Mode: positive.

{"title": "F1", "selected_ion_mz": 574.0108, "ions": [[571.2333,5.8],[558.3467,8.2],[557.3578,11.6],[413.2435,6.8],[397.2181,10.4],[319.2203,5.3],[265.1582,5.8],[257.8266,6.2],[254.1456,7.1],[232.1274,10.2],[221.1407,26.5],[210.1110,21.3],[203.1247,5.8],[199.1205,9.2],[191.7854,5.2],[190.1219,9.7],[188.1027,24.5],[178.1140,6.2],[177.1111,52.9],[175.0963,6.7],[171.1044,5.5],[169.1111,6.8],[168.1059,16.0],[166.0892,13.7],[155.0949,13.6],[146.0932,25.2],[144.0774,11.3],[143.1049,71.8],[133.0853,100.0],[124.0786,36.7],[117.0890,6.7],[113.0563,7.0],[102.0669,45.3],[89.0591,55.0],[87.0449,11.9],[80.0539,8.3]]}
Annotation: By mass alone: 89.0591 C4H9O2+, 87.0449 C4H7O2+. Possible markers: 89.0591 (polyethylene glycol unit). No confident formula. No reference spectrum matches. Retention 4.4 min.

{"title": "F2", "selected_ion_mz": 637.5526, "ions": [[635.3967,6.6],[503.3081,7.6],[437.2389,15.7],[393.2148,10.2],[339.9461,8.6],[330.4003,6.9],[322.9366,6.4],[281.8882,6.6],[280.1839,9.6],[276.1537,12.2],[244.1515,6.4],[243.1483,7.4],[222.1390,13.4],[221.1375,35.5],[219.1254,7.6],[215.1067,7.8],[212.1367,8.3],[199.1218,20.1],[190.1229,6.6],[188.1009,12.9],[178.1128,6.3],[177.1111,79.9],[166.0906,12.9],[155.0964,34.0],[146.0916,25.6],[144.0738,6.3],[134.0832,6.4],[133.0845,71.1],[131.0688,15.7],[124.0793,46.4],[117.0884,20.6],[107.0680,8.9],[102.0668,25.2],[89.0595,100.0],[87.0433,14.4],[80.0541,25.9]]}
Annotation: By mass alone: 146.0916 C5H12N3O2+, 89.0595 C4H9O2+, 87.0433 C4H7O2+. Possible markers: 89.0595 (polyethylene glycol unit). No confident formula. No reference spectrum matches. Retention 4.5 min.

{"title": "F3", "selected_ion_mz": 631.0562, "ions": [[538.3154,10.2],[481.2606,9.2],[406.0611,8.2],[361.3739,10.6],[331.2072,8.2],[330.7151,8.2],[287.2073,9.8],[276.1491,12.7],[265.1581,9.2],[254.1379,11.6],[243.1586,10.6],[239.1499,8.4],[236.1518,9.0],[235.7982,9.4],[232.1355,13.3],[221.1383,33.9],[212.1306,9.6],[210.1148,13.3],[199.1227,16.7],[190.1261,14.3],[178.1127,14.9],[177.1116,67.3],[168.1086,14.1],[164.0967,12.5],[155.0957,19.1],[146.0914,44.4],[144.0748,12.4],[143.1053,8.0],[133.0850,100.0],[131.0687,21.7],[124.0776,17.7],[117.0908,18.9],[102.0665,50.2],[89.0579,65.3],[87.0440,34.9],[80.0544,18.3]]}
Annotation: By mass alone: 146.0914 C5H12N3O2+, 87.0440 C4H7O2+. No confident formula. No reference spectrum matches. Retention 4.5 min.

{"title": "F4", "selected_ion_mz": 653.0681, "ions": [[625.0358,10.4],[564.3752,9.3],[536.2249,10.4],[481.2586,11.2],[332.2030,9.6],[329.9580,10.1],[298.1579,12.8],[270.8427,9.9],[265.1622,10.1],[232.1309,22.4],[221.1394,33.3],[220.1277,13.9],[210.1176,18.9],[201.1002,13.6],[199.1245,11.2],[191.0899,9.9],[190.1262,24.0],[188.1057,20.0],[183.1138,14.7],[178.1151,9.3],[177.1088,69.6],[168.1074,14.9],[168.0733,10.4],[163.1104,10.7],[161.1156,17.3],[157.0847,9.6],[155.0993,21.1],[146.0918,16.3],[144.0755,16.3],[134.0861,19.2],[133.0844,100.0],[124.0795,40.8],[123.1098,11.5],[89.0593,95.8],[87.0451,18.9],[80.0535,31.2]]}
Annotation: Mass differences fit C2H4 to 625.0358. By mass alone: 146.0918 C5H12N3O2+, 144.0755 C5H10N3O2+, 89.0593 C4H9O2+. Possible markers: 89.0593 (polyethylene glycol unit). No confident formula. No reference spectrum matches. Retention 4.5 min.

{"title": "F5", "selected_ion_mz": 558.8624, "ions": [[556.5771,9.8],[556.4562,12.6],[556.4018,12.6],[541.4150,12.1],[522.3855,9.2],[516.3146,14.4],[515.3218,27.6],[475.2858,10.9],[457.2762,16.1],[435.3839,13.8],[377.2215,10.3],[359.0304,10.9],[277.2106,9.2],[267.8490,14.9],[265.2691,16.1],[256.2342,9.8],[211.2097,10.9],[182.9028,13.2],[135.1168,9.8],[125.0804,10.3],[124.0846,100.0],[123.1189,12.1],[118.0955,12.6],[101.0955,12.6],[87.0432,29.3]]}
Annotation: By mass alone: 135.1168 C10H15+, 87.0432 C4H7O2+. No confident formula. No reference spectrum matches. Retention 9.2 min.

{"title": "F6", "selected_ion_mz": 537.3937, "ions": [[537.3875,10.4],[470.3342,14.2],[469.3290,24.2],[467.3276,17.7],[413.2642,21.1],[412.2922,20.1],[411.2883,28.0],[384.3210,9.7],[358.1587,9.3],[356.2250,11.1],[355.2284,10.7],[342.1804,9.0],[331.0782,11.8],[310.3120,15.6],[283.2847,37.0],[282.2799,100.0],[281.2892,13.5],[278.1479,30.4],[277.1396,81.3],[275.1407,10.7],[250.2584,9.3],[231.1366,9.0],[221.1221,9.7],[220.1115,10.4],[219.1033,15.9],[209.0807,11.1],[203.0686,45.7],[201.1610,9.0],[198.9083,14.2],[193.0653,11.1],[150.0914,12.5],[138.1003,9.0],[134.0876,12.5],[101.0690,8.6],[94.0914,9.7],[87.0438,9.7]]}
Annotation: Mass differences fit C5H8 to 469.3290. By mass alone: 150.0914 C9H12NO+, 87.0438 C4H7O2+. No confident formula. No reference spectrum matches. Retention 9.3 min.

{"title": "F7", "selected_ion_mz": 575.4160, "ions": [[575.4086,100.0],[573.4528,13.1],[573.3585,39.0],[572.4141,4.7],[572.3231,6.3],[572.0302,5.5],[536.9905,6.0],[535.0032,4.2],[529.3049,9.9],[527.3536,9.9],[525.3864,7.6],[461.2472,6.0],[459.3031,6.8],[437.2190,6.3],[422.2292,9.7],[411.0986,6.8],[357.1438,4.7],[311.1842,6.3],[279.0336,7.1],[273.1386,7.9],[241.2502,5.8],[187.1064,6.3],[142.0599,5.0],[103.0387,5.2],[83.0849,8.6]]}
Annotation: By mass alone: 142.0599 C5H8N3O2+, 103.0387 C4H7O3+, 83.0849 C6H11+. No confident formula. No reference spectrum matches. Retention 10.0 min.

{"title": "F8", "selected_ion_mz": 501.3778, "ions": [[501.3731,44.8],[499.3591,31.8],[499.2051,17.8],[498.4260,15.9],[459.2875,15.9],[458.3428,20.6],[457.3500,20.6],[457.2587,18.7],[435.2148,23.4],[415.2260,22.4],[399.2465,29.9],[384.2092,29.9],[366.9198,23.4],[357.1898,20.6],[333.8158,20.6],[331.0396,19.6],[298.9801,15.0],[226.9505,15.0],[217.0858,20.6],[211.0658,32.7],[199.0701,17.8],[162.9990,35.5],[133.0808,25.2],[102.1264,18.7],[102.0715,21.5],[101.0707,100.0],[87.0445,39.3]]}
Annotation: By mass alone: 101.0707 C4H9N2O+, 87.0445 C4H7O2+. No confident formula. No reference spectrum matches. Retention 10.5 min.

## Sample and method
Species: Homo sapiens
Mass spectrometer: maXis
Study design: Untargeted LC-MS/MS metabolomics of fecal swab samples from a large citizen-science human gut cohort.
Material: feces
Clinical group: healthy
Extract: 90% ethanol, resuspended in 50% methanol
Study: AmericanGut3K dataset
